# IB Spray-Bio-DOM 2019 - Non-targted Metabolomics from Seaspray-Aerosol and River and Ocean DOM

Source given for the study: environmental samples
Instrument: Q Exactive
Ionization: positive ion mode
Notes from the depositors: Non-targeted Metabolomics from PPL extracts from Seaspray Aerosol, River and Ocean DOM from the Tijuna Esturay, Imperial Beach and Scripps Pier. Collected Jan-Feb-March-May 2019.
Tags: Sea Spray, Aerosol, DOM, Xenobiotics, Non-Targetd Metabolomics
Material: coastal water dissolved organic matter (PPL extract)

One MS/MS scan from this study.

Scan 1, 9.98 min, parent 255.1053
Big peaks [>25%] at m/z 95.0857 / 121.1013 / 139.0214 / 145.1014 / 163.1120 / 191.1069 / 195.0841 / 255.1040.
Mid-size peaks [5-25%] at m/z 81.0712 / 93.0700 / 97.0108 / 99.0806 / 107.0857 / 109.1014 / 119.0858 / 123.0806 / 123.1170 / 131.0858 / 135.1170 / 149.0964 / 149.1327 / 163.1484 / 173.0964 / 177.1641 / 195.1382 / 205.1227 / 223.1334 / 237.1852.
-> Best ion formula, uncertain: C13H19O3S+. (p = 0.60).
Peaks: 255.1040 C13H19O3S+ (precursor) | 223.1334 C13H19O3+ (loss of S) | 205.1227 C13H17O2+ (loss of H2OS) | 195.1382 C12H19O2+ (loss of COS) | 195.0841 C11H15OS+ (loss of C2H4O2) | 191.1069 C12H15O2+ (loss of CH4OS) | 173.0964 C12H13O+ (loss of CH6O2S) | 163.1484 C12H19+ (loss of CO3S) | 163.1120 C11H15O+ (loss of C2H4O2S) | 149.1327 C11H17+ | 149.0964 C10H13O+ | 145.1014 C11H13+ | 139.0214 C7H7OS+ | 135.1170 C10H15+ | 131.0858 C10H11+ | 123.1170 C9H15+ | 123.0806 C8H11O+ | 121.1013 C9H13+ | 119.0858 C9H11+ | 109.1014 C8H13+ | 107.0857 C8H11+ | 99.0806 C6H11O+ | 97.0108 C5H5S+ | 95.0857 C7H11+ | 93.0700 C7H9+
